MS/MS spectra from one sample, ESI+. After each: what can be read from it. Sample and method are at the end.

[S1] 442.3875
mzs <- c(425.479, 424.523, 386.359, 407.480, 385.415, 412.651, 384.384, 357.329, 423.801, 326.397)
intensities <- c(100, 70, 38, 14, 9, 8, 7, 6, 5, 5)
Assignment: Ion formula probably C26H52NO4+. Much of the strong signal is not assigned to this ion. Retention 35.8 min.

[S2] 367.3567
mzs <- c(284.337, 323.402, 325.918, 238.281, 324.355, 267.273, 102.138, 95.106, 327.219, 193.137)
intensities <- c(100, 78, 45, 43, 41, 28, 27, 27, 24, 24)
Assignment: Ion formula probably C24H47O2+. Much of the strong signal is not assigned to this ion. Retention 36.0 min.

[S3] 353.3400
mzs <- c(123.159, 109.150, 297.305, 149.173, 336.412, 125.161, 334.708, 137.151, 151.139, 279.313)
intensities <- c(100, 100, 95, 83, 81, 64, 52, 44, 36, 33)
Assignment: Ion formula C23H45O2+; adduct and structure open. A better scan would help confirm this. Much of the strong signal is not assigned to this ion. Retention 36.0 min.

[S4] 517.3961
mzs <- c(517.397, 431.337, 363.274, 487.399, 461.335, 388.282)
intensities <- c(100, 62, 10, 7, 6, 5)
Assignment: Ranked ion formulas (unconfirmed): C26H53N4O6+ (100% of fragment height). Retention 36.3 min.

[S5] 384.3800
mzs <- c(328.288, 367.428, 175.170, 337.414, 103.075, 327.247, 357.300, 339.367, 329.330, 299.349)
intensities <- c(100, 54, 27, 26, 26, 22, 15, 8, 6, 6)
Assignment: Ion formula probably C24H50NO2+. A better scan would help confirm this. Much of the strong signal is not assigned to this ion. Retention 36.4 min.

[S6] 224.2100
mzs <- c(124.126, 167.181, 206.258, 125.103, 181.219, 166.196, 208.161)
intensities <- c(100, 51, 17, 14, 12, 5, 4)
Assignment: Ion formula probably C13H26N3+. A better scan would help confirm this. Much of the strong signal is not assigned to this ion. Retention 37.4 min.

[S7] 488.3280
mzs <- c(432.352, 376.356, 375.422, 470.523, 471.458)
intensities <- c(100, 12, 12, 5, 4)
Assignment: Ion formula probably C29H47NO3P+. A better scan would help confirm this. Much of the strong signal is not assigned to this ion. Retention 37.7 min.

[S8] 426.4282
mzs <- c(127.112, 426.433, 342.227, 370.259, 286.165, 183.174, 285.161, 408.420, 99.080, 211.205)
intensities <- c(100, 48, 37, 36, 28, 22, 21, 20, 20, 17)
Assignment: Neutral losses: H2O to 408.420. Retention 38.2 min.

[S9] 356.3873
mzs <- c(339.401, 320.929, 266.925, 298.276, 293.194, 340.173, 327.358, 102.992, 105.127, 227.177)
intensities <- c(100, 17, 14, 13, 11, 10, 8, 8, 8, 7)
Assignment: Ion formula probably C23H50NO+. A better scan would help confirm this. Much of the strong signal is not assigned to this ion. Retention 38.3 min.

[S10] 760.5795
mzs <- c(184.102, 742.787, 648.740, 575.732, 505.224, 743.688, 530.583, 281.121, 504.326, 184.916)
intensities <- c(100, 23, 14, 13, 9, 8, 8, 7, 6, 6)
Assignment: Ion formula probably C42H83NO8P+. A better scan would help confirm this. (p = 0.83). Retention 38.4 min.

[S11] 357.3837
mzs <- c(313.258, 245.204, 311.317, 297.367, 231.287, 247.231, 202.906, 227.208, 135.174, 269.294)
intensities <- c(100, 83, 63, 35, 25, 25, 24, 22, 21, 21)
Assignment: No confident match or formula. Retention 40.4 min.

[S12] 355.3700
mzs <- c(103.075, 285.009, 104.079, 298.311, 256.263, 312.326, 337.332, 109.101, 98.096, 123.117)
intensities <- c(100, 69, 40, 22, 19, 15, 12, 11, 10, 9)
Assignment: By mass alone: 123.117 C9H15+, 109.101 C8H13+, 98.096 C6H12N+. Retention 40.7 min.

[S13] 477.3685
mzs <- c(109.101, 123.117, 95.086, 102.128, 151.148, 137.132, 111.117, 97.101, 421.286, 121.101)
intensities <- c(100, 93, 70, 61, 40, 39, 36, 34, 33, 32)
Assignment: By mass alone: 151.148 C11H19+, 137.132 C10H17+, 123.117 C9H15+, 121.101 C9H13+, 111.117 C8H15+, 109.101 C8H13+, 102.128 C6H16N+, 97.101 C7H13+, 95.086 C7H11+. Ranked ion formulas (unconfirmed): C28H49N2O4+ (88% of fragment height). Retention 41.3 min.

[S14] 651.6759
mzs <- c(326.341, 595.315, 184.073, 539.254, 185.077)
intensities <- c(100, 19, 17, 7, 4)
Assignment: Ion formula probably C42H87N2O2+. (p = 0.70). Retention 42.1 min.
Peaks: 326.341 = C21H44NO+

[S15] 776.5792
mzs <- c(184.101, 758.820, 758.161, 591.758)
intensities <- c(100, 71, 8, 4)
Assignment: Ion formula probably C42H83NO9P+. A better scan would help confirm this. (p = 0.72). Retention 42.7 min.

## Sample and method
Organism: Homo sapiens
Acquired on: LTQ Orbitrap Velos
Preparation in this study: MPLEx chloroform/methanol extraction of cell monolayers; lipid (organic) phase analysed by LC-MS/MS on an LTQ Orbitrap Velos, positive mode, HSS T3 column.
Method: lipidomics LC-MS/MS positive mode, HSS T3 column, LTQ Orbitrap Velos
Treatment: icMERS-CoV infection
Material: primary human airway epithelial cells
Time: 36 h
Dataset: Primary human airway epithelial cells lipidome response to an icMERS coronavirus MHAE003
